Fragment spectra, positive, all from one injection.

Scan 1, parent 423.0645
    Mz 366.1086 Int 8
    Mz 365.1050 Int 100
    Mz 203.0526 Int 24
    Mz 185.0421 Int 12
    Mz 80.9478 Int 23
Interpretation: Reads as metal adduct ion. (p = 0.55). It comes off at 21 s.

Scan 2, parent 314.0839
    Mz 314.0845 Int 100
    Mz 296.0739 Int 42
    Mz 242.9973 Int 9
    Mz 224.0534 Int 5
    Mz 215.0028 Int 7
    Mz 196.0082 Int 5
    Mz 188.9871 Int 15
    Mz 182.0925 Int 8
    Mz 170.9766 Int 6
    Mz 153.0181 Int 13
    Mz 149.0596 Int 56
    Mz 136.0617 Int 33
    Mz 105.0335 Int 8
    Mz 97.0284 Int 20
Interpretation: Precursor loses H2O to 296.0739. Low-mass fragments fit 97.0284 C5H5O2+. No formula scored well. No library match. It comes off at 24 s.

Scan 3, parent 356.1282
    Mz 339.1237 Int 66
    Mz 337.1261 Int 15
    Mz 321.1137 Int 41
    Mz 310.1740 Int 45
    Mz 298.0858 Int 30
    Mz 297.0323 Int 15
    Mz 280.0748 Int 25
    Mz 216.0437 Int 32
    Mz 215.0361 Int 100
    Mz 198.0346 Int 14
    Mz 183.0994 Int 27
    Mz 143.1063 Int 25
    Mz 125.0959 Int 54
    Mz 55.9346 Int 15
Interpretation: Likely iron adduct ion: FeC16H28O5+. (p = 0.53). It comes off at 53 s.

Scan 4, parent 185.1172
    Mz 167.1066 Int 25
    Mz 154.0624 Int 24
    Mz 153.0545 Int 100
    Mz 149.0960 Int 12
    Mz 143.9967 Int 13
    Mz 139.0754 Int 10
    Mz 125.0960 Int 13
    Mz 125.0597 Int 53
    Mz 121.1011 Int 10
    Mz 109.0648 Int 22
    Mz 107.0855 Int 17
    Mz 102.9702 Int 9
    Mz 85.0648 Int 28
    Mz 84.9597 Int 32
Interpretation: Likely formula C10H16O3 ([M+H]+, ion C10H17O3+). (p = 0.78). It comes off at 55 s.
Assigned peaks: 167.1066: C10H15O2+ (loss of H2O); 149.0960: C10H13O+ (loss of 2 H2O); 139.0754: C8H11O2+ (loss of C2H6O); 125.0960: C8H13O+ (loss of C2H4O2); 125.0597: C7H9O2+ (loss of C3H8O); 121.1011: C9H13+ (loss of CH2O2 + H2O); 109.0648: C7H9O+ (loss of C3H8O2); 107.0855: C8H11+ (loss of C2H6O3); 85.0648: C5H9O+

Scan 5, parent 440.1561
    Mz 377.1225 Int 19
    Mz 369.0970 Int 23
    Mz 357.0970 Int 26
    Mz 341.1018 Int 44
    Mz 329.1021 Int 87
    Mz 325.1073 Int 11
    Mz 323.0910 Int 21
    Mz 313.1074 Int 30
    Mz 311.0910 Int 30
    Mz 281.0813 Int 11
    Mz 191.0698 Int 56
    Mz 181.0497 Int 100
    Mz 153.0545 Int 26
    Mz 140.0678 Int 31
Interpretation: Tentatively Plicatic acid, COc1cc2c(cc1O)C(c1cc(O)c(O)c(OC)c1)C(O)(C(=O)O)C(O)(CO)C2 or a related isomer (C20H22O10, [M+NH4]+). (p = 0.50). It comes off at 80 s.
Assigned peaks: 377.1225: C19H21O8+ (loss of CH5NO2); 369.0970: C20H17O7+ (loss of H9NO3); 357.0970: C19H17O7+ (loss of CH9NO3); 341.1018: C19H17O6+ (loss of CH9NO4); 329.1021: C18H17O6+; 325.1073: C19H17O5+; 323.0910: C19H15O5+; 313.1074: C18H17O5+; 311.0910: C18H15O5+; 281.0813: C17H13O4+; 191.0698: C11H11O3+; 181.0497: C9H9O4+; 153.0545: C8H9O3+
Chance of each structure for C20H22O10 [M+NH4]+: 0.18 Plicatic acid, COc1cc2c(cc1O)C(c1cc(O)c(O)c(OC)c1)C(O)(C(=O)O)C(O)(CO)C2; 0.11 COc1cc2c(cc1O)C(c1cc(O)c(O)c(OC)c1)C(O)(C(=O)O)C(CO)C2O; 0.71 something else

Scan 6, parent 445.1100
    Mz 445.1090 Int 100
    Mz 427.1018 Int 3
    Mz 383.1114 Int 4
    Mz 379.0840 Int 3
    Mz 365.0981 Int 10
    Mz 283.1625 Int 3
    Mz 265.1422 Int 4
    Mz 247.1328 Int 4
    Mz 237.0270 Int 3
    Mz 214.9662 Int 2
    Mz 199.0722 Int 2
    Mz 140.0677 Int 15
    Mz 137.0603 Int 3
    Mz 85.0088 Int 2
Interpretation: Best ion formula, uncertain: C20H22NaO10+. It comes off at 83 s.

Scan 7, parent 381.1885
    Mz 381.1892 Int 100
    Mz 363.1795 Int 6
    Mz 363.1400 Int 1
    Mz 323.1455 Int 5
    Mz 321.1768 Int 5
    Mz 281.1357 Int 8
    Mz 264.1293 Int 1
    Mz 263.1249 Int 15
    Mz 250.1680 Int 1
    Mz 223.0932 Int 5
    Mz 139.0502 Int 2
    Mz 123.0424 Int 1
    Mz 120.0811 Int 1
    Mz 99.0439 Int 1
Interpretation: Low-mass fragments fit 139.0502 C6H7N2O2+, 99.0439 C5H7O2+. No formula scored well. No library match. It comes off at 159 s.

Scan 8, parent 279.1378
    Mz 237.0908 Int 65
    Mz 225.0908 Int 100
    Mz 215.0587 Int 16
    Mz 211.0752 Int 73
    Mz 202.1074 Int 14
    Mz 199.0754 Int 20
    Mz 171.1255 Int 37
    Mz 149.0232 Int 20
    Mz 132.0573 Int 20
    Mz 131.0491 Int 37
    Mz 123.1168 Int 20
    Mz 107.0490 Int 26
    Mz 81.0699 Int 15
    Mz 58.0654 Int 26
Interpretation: Precursor loses C3H6 to 237.0908, C5H8 to 211.0752. Low-mass fragments fit 123.1168 C9H15+, 107.0490 C7H7O+, 81.0699 C6H9+, 58.0654 C3H8N+. No formula scored well. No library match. It comes off at 178 s.

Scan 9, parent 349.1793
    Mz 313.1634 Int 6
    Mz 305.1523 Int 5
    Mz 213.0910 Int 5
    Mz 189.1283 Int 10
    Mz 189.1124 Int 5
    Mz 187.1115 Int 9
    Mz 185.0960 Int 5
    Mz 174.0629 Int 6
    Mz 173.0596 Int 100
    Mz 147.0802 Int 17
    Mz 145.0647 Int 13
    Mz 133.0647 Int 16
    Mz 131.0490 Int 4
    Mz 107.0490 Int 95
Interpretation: Best ion formula, uncertain: C23H25O3+. (p = 0.58). It comes off at 243 s.
Assigned peaks: 305.1523: C21H21O2+ (loss of C2H4O); 213.0910: C14H13O2+; 187.1115: C13H15O+; 185.0960: C13H13O+; 173.0596: C11H9O2+; 147.0802: C10H11O+; 145.0647: C10H9O+; 133.0647: C9H9O+; 131.0490: C9H7O+; 107.0490: C7H7O+

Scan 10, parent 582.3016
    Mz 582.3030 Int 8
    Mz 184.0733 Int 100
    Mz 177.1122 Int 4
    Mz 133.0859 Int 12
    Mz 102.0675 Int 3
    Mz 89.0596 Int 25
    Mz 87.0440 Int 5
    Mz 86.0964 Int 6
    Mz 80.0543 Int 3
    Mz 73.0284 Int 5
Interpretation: Low-mass fragments fit 133.0859 C6H13O3+, 89.0596 C4H9O2+, 86.0964 C5H12N+. No formula scored well. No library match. It comes off at 257 s.

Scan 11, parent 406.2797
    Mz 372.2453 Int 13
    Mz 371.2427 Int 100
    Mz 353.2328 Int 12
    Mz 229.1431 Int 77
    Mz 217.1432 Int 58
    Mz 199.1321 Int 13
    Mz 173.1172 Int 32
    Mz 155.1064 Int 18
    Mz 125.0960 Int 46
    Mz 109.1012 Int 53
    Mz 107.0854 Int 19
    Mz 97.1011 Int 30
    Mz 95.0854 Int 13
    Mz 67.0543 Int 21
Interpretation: Precursor loses H2O + NH3 to 371.2427. Formula candidates: C20H40NO7+ (96% of fragment height). The first would be C20H36O7 as [M+NH4]+. Under C20H40NO7+: peaks explained: 371.2427 C20H35O6+, 353.2328 C20H33O5+, 229.1431 C12H21O4+, 217.1432 C11H21O4+, 199.1321 C11H19O3+, 173.1172 C9H17O3+, 155.1064 C9H15O2+, 125.0960 C8H13O+, 109.1012 C8H13+, 107.0854 C8H11+, 97.1011 C7H13+, 95.0854 C7H11+, 67.0543 C5H7+. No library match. It comes off at 297 s.

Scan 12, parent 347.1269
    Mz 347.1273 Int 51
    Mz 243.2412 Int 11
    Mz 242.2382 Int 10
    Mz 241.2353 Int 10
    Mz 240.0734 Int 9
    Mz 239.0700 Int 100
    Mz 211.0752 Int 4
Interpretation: Formula candidates: C22H19O4+ (45% of fragment height). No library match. It comes off at 307 s.

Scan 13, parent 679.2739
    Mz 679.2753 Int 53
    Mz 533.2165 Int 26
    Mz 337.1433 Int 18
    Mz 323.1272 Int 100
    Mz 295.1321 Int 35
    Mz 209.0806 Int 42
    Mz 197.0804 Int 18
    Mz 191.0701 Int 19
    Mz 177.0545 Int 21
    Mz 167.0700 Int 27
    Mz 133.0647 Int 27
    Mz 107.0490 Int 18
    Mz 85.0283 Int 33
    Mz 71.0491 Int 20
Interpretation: Best ion formula, uncertain: C37H43O12+. (p = 0.57). It comes off at 315 s.
Assigned peaks: 679.2753: C37H43O12+ precursor; 533.2165: C31H33O8+; 337.1433: C21H21O4+; 323.1272: C20H19O4+; 295.1321: C19H19O3+; 209.0806: C11H13O4+; 197.0804: C10H13O4+; 191.0701: C11H11O3+; 177.0545: C10H9O3+; 167.0700: C9H11O3+; 133.0647: C9H9O+; 107.0490: C7H7O+; 85.0283: C4H5O2+; 71.0491: C4H7O+

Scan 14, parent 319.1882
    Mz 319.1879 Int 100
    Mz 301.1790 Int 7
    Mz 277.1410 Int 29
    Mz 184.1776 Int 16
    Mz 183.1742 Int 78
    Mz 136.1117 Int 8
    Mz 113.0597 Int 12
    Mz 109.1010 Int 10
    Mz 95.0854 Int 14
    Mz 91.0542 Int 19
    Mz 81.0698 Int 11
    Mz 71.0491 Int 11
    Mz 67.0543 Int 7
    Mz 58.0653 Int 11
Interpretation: Best ion formula, uncertain: C17H28NaO4+. Another ion of the same compound would help confirm this. (p = 0.80). It comes off at 327 s.
Assigned peaks: 319.1879: C17H28NaO4+ precursor; 277.1410: C14H22NaO4+ (loss of C3H6); 183.1742: C12H23O+; 113.0597: C6H9O2+; 109.1010: C8H13+; 95.0854: C7H11+; 91.0542: C7H7+; 81.0698: C6H9+; 71.0491: C4H7O+; 67.0543: C5H7+

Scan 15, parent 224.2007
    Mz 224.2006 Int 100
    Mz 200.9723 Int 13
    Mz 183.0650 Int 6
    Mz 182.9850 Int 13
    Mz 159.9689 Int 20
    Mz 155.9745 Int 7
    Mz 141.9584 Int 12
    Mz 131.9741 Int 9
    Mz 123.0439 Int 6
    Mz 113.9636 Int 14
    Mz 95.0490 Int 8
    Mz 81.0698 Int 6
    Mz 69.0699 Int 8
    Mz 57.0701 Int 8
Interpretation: Ion formula C14H26NO+; adduct and structure open. It comes off at 376 s.

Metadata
Source given for the study: built environment
Instrument: Q Exactive
Extract: 50% ethanol
Setting: office building
Surface location: fridge handle
Method: C18 positive ESI Q Exactive Plus
Material: metal surface swab
Dataset: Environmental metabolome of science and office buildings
